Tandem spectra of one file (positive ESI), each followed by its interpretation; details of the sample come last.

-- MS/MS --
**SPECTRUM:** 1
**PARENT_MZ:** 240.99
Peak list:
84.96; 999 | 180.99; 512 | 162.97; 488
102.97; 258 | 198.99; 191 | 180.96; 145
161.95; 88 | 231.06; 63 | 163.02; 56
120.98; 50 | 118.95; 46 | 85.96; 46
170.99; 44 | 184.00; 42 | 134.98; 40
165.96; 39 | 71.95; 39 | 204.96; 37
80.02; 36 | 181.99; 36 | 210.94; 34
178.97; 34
Likely inorganic or metal-containing ion. RT 0.6 min.

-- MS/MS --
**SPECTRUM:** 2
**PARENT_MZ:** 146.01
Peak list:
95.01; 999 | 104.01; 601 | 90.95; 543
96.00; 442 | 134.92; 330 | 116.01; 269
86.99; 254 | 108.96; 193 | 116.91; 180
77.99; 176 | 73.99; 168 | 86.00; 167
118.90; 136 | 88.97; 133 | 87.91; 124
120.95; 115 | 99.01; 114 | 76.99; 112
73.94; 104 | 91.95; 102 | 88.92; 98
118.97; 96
Likely inorganic or metal-containing ion. This scan alone may not settle the call. RT 1.0 min.

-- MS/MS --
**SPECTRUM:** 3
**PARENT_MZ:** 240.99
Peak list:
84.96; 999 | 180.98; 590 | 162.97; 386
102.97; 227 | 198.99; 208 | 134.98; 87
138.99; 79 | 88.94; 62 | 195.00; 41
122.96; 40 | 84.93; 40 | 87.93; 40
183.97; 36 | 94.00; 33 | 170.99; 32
Likely inorganic or metal-containing ion. RT 1.1 min.

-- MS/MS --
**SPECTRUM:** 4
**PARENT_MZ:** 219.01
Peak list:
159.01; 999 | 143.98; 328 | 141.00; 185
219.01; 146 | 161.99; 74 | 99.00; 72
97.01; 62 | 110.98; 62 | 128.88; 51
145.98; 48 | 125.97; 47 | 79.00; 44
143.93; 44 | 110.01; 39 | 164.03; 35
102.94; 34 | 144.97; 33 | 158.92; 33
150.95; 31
Likely inorganic or metal-containing ion. This scan alone may not settle the call. RT 1.2 min.

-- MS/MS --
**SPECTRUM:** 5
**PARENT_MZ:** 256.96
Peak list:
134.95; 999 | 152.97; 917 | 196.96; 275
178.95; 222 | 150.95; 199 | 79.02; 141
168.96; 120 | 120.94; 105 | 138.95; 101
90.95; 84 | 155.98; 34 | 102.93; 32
Likely inorganic or metal-containing ion. RT 1.4 min.

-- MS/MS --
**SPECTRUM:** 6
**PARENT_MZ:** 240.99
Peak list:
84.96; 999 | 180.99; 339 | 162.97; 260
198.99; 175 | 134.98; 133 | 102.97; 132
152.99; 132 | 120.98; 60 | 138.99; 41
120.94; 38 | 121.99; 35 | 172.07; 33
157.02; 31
Likely inorganic or metal-containing ion. RT 1.9 min.

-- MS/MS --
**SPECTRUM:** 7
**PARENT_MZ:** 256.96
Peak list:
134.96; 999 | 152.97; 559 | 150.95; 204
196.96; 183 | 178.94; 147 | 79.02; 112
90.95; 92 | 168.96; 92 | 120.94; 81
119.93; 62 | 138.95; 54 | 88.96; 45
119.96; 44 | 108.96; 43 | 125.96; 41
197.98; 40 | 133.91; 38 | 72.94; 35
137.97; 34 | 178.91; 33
Likely inorganic or metal-containing ion. RT 1.9 min.

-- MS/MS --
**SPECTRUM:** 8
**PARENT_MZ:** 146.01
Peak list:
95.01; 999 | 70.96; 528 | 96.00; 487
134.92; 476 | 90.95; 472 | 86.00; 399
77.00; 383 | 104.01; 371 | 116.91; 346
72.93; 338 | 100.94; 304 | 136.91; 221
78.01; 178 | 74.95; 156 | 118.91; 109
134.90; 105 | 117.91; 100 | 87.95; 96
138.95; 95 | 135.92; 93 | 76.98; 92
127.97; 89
Likely inorganic or metal-containing ion. This scan alone may not settle the call. RT 2.0 min.

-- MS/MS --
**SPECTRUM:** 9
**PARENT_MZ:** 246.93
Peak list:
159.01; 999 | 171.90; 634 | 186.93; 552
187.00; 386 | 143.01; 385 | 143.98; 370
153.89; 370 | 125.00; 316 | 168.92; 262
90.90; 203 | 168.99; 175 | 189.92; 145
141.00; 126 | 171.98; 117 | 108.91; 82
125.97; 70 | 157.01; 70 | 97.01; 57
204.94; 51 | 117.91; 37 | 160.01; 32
Likely inorganic or metal-containing ion. This scan alone may not settle the call. RT 2.3 min.

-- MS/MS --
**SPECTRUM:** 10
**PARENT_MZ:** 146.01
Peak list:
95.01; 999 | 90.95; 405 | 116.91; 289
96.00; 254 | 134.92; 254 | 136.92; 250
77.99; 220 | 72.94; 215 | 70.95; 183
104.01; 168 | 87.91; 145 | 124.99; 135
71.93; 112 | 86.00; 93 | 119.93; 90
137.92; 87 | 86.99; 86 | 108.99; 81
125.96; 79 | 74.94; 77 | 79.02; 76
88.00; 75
Likely inorganic or metal-containing ion. This scan alone may not settle the call. RT 2.5 min.

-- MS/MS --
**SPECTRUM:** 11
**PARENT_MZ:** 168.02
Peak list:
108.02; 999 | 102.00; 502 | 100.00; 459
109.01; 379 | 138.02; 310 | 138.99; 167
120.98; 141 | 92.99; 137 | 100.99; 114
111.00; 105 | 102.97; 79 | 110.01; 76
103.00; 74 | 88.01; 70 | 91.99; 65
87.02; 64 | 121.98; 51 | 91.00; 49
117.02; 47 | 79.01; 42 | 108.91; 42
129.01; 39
Reads as magnesium adduct ion (MgC5H8N2OS+). RT 2.7 min.

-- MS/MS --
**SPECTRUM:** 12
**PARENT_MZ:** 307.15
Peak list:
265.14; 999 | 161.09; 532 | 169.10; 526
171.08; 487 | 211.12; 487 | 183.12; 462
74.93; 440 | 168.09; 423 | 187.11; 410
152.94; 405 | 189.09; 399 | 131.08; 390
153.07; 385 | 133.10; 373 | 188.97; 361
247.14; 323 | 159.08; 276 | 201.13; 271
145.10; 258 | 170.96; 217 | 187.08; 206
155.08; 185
Fragment formulas: 265.14 C15H21O4+, 171.08 C12H11O+, 169.10 C13H13+, 161.09 C11H13O+. Ion C17H23O5+, likely [M+H]+ of C17H22O5; structure open. RT 3.0 min.
Structure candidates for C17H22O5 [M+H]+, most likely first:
- Confertiflorin, C=C1C(=O)OC2C1C(OC(C)=O)CC(C)C1CCC(=O)C12C (0.10)
- Xanthinin, C=C1C(=O)OC2CC(C)C(C(CC(C)=O)OC(C)=O)=CCC12 (0.08)
- other (0.82)

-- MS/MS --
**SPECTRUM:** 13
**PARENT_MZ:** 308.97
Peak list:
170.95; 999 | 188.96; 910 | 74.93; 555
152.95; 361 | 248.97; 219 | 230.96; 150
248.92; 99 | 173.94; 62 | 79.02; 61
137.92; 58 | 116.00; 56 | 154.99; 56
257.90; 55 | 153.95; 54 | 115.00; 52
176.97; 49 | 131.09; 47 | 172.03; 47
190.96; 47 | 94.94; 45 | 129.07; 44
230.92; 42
Likely inorganic or metal-containing ion. RT 3.5 min.

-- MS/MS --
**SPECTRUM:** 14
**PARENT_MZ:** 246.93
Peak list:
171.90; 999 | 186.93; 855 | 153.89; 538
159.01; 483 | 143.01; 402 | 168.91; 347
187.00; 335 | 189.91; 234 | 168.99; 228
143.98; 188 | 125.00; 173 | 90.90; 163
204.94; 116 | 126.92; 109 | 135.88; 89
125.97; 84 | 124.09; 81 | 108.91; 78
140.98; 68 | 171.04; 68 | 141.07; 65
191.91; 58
Likely inorganic or metal-containing ion. This scan alone may not settle the call. RT 3.6 min.

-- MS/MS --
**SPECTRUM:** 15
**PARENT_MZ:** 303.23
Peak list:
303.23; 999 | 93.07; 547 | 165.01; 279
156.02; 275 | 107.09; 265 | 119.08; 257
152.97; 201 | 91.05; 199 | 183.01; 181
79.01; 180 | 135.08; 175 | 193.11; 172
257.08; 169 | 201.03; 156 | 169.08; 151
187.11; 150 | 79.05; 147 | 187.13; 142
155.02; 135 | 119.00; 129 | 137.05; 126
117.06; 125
Ion formula probably C20H31O2+. RT 3.8 min.

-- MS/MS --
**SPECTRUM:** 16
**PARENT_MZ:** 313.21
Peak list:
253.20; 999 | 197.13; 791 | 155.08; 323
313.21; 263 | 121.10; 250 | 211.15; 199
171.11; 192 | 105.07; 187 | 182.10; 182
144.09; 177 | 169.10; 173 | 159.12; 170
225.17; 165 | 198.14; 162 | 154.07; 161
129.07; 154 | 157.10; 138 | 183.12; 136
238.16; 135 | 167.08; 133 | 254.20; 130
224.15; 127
Fragments: 253.20 C19H25+, 211.15 C16H19+, 197.13 C15H17+, 155.08 C12H11+, 121.10 C9H13+, 105.07 C8H9+. Ion formula probably C21H29O2+. RT 4.1 min.
Structure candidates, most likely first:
- COC(=O)C1(C)CCCC2(C)c3ccc(C(C)C)cc3C(O)CC12 as [M+H-H2O]+ (0.21)
- COC(=O)C1(C)CCCC2(C)c3ccc(C(C)C)cc3C=CC12 as [M+H]+ (0.08)
- other (0.71)

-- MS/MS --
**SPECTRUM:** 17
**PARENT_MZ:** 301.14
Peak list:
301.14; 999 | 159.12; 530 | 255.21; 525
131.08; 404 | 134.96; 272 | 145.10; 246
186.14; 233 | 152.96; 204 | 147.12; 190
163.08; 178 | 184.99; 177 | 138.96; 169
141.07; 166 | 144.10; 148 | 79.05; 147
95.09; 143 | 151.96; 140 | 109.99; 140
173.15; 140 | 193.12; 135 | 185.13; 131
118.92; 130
Ion formula C16H22NaO4+; adduct and structure open. Possibly formed in the source. RT 4.1 min.

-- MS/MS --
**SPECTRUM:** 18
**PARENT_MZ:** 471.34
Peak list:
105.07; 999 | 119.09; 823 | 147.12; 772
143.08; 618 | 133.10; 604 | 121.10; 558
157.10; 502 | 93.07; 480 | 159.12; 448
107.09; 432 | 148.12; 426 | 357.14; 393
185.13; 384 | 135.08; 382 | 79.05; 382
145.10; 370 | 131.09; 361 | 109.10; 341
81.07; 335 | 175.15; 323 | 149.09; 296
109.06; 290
Peaks explained: 147.12 C11H15+, 143.08 C11H11+, 119.09 C9H11+, 105.07 C8H9+. Ion formula probably C30H47O4+. RT 4.3 min.

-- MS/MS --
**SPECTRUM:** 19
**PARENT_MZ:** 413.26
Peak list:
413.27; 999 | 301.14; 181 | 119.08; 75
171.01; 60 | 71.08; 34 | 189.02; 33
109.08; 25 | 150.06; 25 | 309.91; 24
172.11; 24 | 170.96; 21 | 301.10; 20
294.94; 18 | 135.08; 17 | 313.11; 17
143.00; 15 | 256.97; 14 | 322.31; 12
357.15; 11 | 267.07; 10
Ion formula probably C24H38NaO4+. RT 5.2 min.

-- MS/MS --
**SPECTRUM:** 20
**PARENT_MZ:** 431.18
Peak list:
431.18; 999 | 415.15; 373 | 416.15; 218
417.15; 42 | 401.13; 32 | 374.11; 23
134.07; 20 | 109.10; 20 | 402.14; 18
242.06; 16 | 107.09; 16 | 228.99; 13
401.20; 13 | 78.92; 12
Fragment formulas: 415.15 C25H23N2O2S+, 401.13 C24H21N2O2S+, 242.06 C14H12NOS+, 109.10 C8H13+, 107.09 C8H11+. Tentatively CC(C)(C)c1ccc2oc(-c3ccc(-c4nc5cc(C(C)(C)C)ccc5o4)s3)nc2c1 (C26H26N2O2S, [M+H]+). Class: Benzoxazoles. RT 5.3 min.
Structure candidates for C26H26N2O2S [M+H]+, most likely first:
- CC(C)(C)c1ccc2oc(-c3ccc(-c4nc5cc(C(C)(C)C)ccc5o4)s3)nc2c1 (0.56)
- CC1(C)CCN2CCC(C)(C)c3c2c1cc1cc(-c2nc4ccccc4s2)c(=O)oc31 (0.05)
- other (0.39)

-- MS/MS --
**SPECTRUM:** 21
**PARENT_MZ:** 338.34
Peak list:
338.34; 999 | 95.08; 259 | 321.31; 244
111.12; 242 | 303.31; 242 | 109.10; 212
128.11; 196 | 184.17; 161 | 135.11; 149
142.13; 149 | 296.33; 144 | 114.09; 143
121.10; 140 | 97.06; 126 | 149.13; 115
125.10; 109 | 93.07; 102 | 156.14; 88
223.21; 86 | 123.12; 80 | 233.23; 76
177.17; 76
Main product ions: 321.31 C22H41O+, 111.12 C8H15+. Ion formula probably C22H44NO+. RT 5.3 min.

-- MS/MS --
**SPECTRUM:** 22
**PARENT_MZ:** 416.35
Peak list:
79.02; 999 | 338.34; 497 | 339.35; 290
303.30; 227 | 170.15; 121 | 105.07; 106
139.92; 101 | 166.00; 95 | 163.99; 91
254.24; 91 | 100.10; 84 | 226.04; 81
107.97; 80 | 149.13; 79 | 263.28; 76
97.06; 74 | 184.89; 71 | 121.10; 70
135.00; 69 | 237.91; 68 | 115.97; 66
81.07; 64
Fragment formulas: 303.30 C22H39+, 121.10 C9H13+, 105.07 C8H9+, 79.02 C5H3O+. Ion formula probably C27H46NO2+. RT 5.3 min.

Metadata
Instrument: Maxis II HD Bruker q-TOF
Run type: standard
Dataset: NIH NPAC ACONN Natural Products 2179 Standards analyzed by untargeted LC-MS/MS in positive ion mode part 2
